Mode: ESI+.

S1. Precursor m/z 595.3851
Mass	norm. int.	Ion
84.8872	528
85.0290	1467	C4H5O2+
101.0012	486
102.0179	452
115.0758	650	C6H11O2+
131.1619	510
145.0495	751	C6H9O4+
151.9887	520
207.0655	723	C11H11O4+
234.1968	511
253.1949	2173	C19H25+
271.2053	4797	C19H27O+
289.2162	10000	C19H29O2+
396.3544	614
410.8871	643
415.3204	642	C27H43O3+
433.3311	4346	C27H45O4+
451.2693	2130	C25H39O7+
537.7809	549
555.3140	555
595.3870	690	C33H55O9+ precursor
Result: Likely formula C33H54O9 ([M+H]+, ion C33H55O9+). Class: Steroids and steroid derivatives. (p = 0.87). tR 5.4 min.

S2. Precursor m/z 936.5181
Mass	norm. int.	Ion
85.0289	837	C4H5O2+
97.0289	528	C5H5O2+
115.0753	601	C6H11O2+
127.0387	1167	C6H7O3+
145.0496	1486	C6H9O4+
181.0875	433
198.0996	626
229.1943	834	C17H25+
253.1945	1523	C19H25+
271.2054	3816	C19H27O+
283.2378	666
289.2151	4578	C19H29O2+
290.6914	583
301.2526	567	C21H33O+
351.6967	489
397.3102	984	C27H41O2+
415.3190	2251	C27H43O3+
433.3311	10000	C27H45O4+
451.2697	1581	C25H39O7+
595.3852	5835	C33H55O9+
745.7605	790
Result: [M+NH4]+ of C45H74O19; a weak lead is CC1CCC2(OC1)OC1CC3C4CCC5CC(OC6OC(CO)C(OC7OC(CO)C(O)C(O)C7OC7OC(CO)C(O)C(O)C7O)C(O)C6O)C(O)CC5(C)C4CCC3(C)C1C2C or something close to it. Class: Steroids and steroid derivatives. (p = 0.52). tR 5.4 min.

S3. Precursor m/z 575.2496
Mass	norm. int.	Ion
53.9744	212
54.0457	230
60.9904	256
72.9862	269
91.9166	288
105.9342	299
137.9445	271
175.0387	1514	C10H7O3+
207.0650	10000	C11H11O4+
207.1380	3357	C13H19O2+
236.1299	282
336.6560	264
Result: Best ion formula, uncertain: C30H39O11+. (p = 0.73). tR 6.0 min.

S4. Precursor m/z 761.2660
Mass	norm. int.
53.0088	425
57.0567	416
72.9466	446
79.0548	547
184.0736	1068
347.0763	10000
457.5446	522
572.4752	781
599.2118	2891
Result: Losses from the precursor: C6H10O5 to 599.2118. Small ions: 79.0548 C6H7+. No confident formula. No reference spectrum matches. tR 6.1 min.

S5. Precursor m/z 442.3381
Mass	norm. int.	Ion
57.0343	916	C3H5O+
59.0499	10000	C3H7O+
99.0809	248
101.0967	189
115.0756	468	C6H11O2+
117.0912	6602	C6H13O2+
129.0013	108
175.1326	2070	C9H19O3+
180.2133	124
189.9576	112
197.8339	107
233.1748	458	C12H25O4+
251.1860	221
343.6949	113
381.1340	106
412.0623	108
425.3065	536
Result: Likely PPG (7), CC(O)COC(C)COC(C)COC(C)COC(C)COC(C)COC(C)CO (C21H44O8, [M+NH4]+). Class: Organooxygen compounds. (p = 0.86). tR 6.2 min.
Ranked candidates for C21H44O8 [M+NH4]+: PPG (7), CC(O)COC(C)COC(C)COC(C)COC(C)COC(C)COC(C)CO, p=0.86; CC(O)COCC(C)OCC(C)OCC(C)OCC(C)OCC(C)OCC(C)O, p=0.03; other, p=0.11

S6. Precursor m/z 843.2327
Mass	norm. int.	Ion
73.0773	515
282.1256	668	C18H18O3+•
303.3151	610
343.0780	4192	C16H16NaO7+
537.1353	4009	C26H26NaO11+
555.1423	786	C17H31O20+
600.1267	718
617.6548	692
782.5444	812
843.2293	10000	C38H44NaO20+ precursor
Result: Likely formula C38H44O20 ([M+Na]+, ion C38H44NaO20+). Class: Carboxylic acids and derivatives. (p = 0.82). tR 6.2 min.
Ranked candidates for C38H44O20 [M+Na]+: Smiglaside C (Not validated), COc1cc(C=CC(=O)OCC2OC(CO)(OC3OC(COC(C)=O)C(OC(C)=O)C(O)C3OC(C)=O)C(OC(=O)C=Cc3ccc(O)c(OC)c3)C2O)ccc1O, p=0.23; COc1cc(C=CC(=O)OCC2OC(CO)(OC3OC(COC(C)=O)C(O)C(OC(C)=O)C3OC(C)=O)C(OC(=O)C=Cc3ccc(O)c(OC)c3)C2O)ccc1O (in silico), p=0.03; other, p=0.74

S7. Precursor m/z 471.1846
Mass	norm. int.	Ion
53.0304	210
66.9983	270
67.0316	257
87.0980	241
161.1010	256
195.0627	1151	C8H12NaO4+
213.0738	962	C8H14NaO5+
214.8282	242
281.0995	3059	C12H18NaO6+
299.1098	2498	C12H20NaO7+
367.1367	1631	C16H24NaO8+
385.1454	1580	C16H26NaO9+ (C4H6O2 lost)
462.0629	245
471.1832	10000	C20H32NaO11+ precursor
Result: Likely CC(O)CC(=O)OC(C)CC(=O)OC(C)CC(=O)OC(C)CC(=O)OC(C)CC(=O)O (C20H32O11, [M+Na]+). Class: Carboxylic acids and derivatives. (p = 0.77). tR 6.3 min.
Ranked candidates for C20H32O11 [M+Na]+: CC(O)CC(=O)OC(C)CC(=O)OC(C)CC(=O)OC(C)CC(=O)OC(C)CC(=O)O, p=0.77; other, p=0.23

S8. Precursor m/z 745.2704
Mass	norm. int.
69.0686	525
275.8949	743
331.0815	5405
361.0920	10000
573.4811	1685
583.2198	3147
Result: Losses from the precursor: C6H10O5 to 583.2198. Ranked ion formulas (unconfirmed): C37H45O16+ (72% of fragment height). If right, neutral C37H44O16, [M+H]+. Under C37H45O16+: fragments: 583.2198 C31H35O11+, 361.0920 C18H17O8+, 331.0815 C17H15O7+. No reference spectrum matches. tR 6.7 min.

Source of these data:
Organism: Hechtia texensis
Acquired on: Orbitrap Fusion
Material: leaf
Setting: botanical garden, adult live plants
Title: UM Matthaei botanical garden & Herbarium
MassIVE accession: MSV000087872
